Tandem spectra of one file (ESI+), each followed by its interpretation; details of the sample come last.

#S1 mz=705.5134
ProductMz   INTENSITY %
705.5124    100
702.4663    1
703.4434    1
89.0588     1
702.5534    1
Ion formula probably C36H74NaO11+. Another ion of the same compound would help confirm this. It comes off at 7.6 min.

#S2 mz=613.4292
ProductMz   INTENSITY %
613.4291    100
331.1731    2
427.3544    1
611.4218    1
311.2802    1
Ion formula probably C32H62NaO9+. A better scan would help confirm this. It comes off at 7.5 min.
Peak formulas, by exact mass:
- 427.3544 = C29H47O2+ loss of C3H15NaO7

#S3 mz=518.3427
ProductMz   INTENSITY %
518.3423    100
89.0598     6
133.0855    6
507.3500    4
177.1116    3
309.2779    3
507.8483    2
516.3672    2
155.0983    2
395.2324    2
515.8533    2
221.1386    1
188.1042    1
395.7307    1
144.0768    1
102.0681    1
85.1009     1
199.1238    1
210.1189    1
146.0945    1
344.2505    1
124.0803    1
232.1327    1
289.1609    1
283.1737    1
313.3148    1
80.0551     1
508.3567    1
By mass alone: 133.0855 C6H13O3+, 89.0598 C4H9O2+, 85.1009 C6H13+. Possible markers: 133.0855 (polyethylene glycol unit), 89.0598 (polyethylene glycol unit). It comes off at 7.5 min.

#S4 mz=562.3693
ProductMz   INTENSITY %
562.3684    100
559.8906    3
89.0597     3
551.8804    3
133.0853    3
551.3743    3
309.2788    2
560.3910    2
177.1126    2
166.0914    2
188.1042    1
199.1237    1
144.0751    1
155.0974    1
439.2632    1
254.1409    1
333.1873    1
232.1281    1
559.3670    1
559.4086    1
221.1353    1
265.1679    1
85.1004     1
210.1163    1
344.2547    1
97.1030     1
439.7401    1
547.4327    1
By mass alone: 89.0597 C4H9O2+, 85.1004 C6H13+. Possible markers: 89.0597 (polyethylene glycol unit). It comes off at 7.5 min.

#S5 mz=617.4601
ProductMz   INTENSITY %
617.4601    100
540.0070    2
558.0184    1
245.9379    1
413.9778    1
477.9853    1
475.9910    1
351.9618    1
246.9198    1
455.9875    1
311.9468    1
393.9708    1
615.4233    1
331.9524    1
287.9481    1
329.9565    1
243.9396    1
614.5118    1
Ion formula probably C32H66NaO9+. Another ion of the same compound would help confirm this. It comes off at 7.7 min.

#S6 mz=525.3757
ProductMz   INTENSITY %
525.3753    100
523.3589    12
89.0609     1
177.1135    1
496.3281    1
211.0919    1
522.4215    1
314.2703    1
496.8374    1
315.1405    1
Ion formula C28H54NaO7+; adduct and structure open. A better scan would help confirm this. It comes off at 7.5 min.

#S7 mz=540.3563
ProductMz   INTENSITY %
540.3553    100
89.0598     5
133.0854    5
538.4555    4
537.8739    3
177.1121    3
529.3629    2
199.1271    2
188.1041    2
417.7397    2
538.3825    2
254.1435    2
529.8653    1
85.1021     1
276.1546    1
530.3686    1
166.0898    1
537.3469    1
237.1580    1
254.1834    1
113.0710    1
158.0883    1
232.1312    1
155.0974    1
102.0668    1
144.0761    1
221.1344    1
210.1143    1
By mass alone: 144.0761 C5H10N3O2+, 113.0710 C5H9N2O+, 89.0598 C4H9O2+. Possible markers: 89.0598 (polyethylene glycol unit). It comes off at 7.5 min.

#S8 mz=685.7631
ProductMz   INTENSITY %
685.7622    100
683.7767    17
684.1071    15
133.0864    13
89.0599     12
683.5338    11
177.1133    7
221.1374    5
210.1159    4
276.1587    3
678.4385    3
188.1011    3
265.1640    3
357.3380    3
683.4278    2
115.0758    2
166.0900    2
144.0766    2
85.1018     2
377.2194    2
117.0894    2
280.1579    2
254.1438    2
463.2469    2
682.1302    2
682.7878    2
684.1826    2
By mass alone: 144.0766 C5H10N3O2+, 133.0864 C6H13O3+, 115.0758 C6H11O2+, 89.0599 C4H9O2+. Possible markers: 133.0864 (polyethylene glycol unit), 89.0599 (polyethylene glycol unit). It comes off at 7.7 min.

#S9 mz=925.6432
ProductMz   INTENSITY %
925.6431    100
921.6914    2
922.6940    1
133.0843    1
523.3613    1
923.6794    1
Ion formula probably C46H94NaO16+. Another ion of the same compound would help confirm this. It comes off at 7.5 min.

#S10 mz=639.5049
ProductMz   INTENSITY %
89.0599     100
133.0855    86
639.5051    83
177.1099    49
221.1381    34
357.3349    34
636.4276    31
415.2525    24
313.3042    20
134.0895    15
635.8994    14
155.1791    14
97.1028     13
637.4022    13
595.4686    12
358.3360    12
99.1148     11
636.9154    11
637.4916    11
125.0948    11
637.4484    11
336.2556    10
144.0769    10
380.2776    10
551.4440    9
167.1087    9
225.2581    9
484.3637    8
Ion formula probably C34H71O10+. A better scan would help confirm this. It comes off at 7.7 min.
Peak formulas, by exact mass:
- 639.5051 = C34H71O10+ precursor
- 415.2525 = C18H39O10+
- 357.3349 = C22H45O3+
- 225.2581 = C16H33+
- 155.1791 = C11H23+
Structure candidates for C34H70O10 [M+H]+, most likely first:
- CCCCCCCCCCCCCCCCOCCOCCOCCOCCOCCOCCOCCOCCOCCO (15%)
- CC(C)(C)OCCCCCCCCCCCCCCOCCOCCOCCOCCOCCOCCOCCOCCO (4%)
- something else (81%)

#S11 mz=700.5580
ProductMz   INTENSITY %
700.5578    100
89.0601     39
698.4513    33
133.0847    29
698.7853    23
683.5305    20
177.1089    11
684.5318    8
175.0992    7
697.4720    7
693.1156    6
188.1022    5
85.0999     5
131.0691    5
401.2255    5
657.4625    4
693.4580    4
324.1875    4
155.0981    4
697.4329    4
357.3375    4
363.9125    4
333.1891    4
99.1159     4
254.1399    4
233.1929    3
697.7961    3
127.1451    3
[M+NH4]+ of C36H74O11; probably CCCCCCCCCCCCCCCCOCCOCCOCCOCCOCCOCCOCCOCCOCCOCCO or a near isomer. It comes off at 7.7 min.

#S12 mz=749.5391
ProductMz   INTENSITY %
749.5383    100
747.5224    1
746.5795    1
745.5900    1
Ion formula probably C38H78NaO12+. Another ion of the same compound would help confirm this. It comes off at 7.7 min.

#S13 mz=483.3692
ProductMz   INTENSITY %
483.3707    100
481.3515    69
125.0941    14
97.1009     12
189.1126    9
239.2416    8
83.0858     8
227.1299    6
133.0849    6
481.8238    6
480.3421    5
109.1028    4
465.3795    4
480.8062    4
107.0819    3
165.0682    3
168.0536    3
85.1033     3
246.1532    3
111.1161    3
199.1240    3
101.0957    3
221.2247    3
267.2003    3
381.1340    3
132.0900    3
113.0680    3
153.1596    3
By mass alone: 97.1009 C7H13+, 83.0858 C6H11+. It comes off at 7.6 min.

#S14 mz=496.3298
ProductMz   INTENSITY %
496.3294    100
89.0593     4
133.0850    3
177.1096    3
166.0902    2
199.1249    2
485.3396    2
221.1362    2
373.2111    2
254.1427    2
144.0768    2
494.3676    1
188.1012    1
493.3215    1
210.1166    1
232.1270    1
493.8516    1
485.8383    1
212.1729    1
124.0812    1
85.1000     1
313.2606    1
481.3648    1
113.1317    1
By mass alone: 113.1317 C8H17+, 89.0593 C4H9O2+. Possible markers: 89.0593 (polyethylene glycol unit). It comes off at 7.6 min.

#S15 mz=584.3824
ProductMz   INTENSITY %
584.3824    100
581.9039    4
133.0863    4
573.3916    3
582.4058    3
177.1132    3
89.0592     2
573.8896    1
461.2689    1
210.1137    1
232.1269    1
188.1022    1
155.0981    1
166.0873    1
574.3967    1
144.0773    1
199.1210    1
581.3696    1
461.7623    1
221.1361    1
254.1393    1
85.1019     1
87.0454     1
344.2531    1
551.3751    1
By mass alone: 133.0863 C6H13O3+, 89.0592 C4H9O2+. Possible markers: 133.0863 (polyethylene glycol unit), 89.0592 (polyethylene glycol unit). It comes off at 7.5 min.

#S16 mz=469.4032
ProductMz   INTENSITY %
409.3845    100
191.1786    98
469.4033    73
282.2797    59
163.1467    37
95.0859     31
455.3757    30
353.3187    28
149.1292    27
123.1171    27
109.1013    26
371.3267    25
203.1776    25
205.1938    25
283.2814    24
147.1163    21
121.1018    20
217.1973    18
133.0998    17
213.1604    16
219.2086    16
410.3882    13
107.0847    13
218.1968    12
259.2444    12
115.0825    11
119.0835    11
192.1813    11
Ion formula C32H53O2+; adduct and structure open. A better scan would help confirm this. It comes off at 7.6 min.

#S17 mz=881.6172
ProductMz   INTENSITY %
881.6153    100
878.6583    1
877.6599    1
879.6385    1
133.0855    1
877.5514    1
Ion formula probably C44H90NaO15+. Another ion of the same compound would help confirm this. It comes off at 7.6 min.

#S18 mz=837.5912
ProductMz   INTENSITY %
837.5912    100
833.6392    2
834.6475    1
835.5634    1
Ion formula probably C42H86NaO14+. Another ion of the same compound would help confirm this. It comes off at 7.6 min.

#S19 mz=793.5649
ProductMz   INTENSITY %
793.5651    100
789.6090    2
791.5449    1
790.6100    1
Ion formula probably C40H82NaO13+. Another ion of the same compound would help confirm this. It comes off at 7.6 min.
